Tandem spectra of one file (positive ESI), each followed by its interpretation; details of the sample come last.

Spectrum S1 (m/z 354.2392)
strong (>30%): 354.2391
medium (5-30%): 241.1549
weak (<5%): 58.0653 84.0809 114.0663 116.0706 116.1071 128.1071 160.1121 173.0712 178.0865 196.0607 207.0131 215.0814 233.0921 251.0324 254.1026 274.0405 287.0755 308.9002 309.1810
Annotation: Ion C18H32N3O4+, likely [M+H]+ of C18H31N3O4; structure open. A better scan would help confirm this. Estimated probability 0.74. CE 30.
Fragment ions: 354.2391: C18H32N3O4+ (precursor); 241.1549: C12H21N2O3+ loss of C6H11NO; 196.0607: C9H10NO4+ loss of C9H22N2; 178.0865: C10H12NO2+ loss of C8H20N2O2; 173.0712: C10H9N2O+ loss of C8H23NO3; 128.1071: C7H14NO+; 84.0809: C5H10N+; 58.0653: C3H8N+

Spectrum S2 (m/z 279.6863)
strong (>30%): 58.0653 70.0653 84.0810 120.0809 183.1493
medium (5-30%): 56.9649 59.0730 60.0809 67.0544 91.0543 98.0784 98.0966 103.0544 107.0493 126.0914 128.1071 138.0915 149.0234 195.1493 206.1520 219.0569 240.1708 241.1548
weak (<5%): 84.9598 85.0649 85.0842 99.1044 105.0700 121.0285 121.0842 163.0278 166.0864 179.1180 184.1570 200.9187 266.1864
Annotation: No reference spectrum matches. Formula: undetermined. Low-mass fragments fit 70.0653 C4H8N+, 67.0544 C5H7+, 60.0809 C3H10N+, 58.0653 C3H8N+. CE 50.

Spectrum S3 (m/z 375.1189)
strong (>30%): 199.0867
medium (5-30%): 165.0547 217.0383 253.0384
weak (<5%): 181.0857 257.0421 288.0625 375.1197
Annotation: Tentatively Cc1nccc2c1[nH]c1cc(OC3OC(C(=O)O)C(O)C(O)C3O)ccc12 or a related isomer (C18H18N2O7, [M+H]+). Estimated probability 0.61. CE 30.
Fragment ions: 375.1197: C18H19N2O7+ (precursor); 199.0867: C12H11N2O+ loss of C6H8O6; 165.0547: C9H9O3+
Ranked candidates for C18H18N2O7 [M+H]+: 43% Cc1nccc2c1[nH]c1cc(OC3OC(C(=O)O)C(O)C(O)C3O)ccc12; 57% other

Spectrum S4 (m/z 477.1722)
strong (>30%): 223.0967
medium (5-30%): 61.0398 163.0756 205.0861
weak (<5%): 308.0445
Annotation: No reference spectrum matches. Tentative formulas, best first: C19H29N2O12+ (score 0.75, explains 76%). Assuming C19H29N2O12+: assigned ions: 223.0967 C12H15O4+, 205.0861 C12H13O3+, 163.0756 C10H11O2+. CE 25.

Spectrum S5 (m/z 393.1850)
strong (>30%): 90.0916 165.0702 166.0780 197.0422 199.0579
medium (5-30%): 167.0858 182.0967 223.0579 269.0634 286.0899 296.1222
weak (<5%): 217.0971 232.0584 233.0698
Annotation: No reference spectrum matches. Tentative formulas, best first: C20H29N2O4S+ (score 0.16, explains 73%). Low-mass fragments fit 90.0916 C4H12NO+. CE 25.

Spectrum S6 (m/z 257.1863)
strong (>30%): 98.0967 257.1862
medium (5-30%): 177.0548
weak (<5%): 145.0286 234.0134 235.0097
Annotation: Ion C13H25N2O3+, likely [M+H]+ of C13H24N2O3; structure open. Estimated probability 0.84. CE 20.
Fragment ions: 257.1862: C13H25N2O3+ (precursor); 98.0967: C6H12N+ loss of C7H13NO3

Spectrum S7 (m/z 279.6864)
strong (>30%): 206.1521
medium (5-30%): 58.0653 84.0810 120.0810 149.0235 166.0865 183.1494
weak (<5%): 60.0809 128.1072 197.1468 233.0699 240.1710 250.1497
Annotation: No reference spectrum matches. Formula: undetermined. Low-mass fragments fit 58.0653 C3H8N+. CE 30.

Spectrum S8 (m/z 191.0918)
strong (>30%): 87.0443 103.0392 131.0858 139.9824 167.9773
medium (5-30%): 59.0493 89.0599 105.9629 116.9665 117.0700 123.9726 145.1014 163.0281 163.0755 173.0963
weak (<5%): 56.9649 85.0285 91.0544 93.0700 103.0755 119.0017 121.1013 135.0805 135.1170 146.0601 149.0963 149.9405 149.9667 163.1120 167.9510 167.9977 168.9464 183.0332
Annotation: Ion formula probably C8H15O5+. This spectrum alone may not be enough to confirm it. CE 20.

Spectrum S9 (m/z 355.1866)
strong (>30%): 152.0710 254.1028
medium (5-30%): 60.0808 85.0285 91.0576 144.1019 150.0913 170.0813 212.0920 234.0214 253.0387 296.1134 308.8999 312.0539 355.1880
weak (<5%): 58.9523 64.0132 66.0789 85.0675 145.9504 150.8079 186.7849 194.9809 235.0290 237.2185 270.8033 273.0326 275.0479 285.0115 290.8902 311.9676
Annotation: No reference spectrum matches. Tentative formulas, best first: C17H27N2O6+ (score 0.46, explains 57%). Low-mass fragments fit 170.0813 C8H12NO3+, 152.0710 C8H10NO2+, 150.0913 C9H12NO+, 144.1019 C7H14NO2+, 85.0285 C4H5O2+, 60.0808 C3H10N+. CE 30.

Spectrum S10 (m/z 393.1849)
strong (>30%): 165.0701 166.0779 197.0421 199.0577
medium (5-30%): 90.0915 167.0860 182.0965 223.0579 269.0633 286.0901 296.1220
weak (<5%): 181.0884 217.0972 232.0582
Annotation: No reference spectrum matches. Tentative formulas, best first: C20H29N2O4S+ (score 0.57, explains 72%). The first would be C20H28N2O4S as [M+H]+. Assuming C20H29N2O4S+: fragments: 217.0972 C12H13N2O2+, 199.0577 C13H11S+, 197.0421 C13H9S+, 182.0965 C13H12N+, 90.0915 C4H12NO+. CE 30.

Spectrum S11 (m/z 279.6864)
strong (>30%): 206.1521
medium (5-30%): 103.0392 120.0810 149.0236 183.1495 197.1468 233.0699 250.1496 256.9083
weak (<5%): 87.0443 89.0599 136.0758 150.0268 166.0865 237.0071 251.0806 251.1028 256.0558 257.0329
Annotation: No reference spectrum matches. Formula: undetermined. CE 20.

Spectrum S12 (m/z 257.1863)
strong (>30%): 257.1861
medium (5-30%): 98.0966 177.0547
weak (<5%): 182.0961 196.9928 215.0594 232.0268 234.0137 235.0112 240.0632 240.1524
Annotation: Ion C13H25N2O3+, likely [M+H]+ of C13H24N2O3; structure open. CE 10.

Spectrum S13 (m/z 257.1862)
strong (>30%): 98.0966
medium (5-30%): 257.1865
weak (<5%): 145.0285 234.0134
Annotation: Ion C13H25N2O3+, likely [M+H]+ of C13H24N2O3; structure open. Estimated probability 0.82. CE 30.
Fragment ions: 257.1865: C13H25N2O3+ (precursor); 98.0966: C6H12N+ loss of C7H13NO3

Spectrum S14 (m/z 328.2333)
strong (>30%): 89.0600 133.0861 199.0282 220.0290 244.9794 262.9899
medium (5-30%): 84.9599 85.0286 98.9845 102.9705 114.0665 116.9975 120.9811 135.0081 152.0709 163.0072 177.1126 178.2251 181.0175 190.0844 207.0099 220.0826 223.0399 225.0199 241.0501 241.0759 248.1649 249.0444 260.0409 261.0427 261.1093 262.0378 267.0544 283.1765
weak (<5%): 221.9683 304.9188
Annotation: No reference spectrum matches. Formula: undetermined. Low-mass fragments fit 114.0665 C4H8N3O+, 89.0600 C4H9O2+, 85.0286 C4H5O2+. CE 30.

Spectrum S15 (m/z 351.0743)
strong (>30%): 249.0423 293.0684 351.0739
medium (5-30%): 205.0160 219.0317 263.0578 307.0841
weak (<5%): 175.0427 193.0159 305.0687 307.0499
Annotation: Probably not a sample metabolite as such: iron adduct ion, FeC12H23O8+. Estimated probability 0.72. CE 25.

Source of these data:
Organism listed for the study: Homo sapiens
Data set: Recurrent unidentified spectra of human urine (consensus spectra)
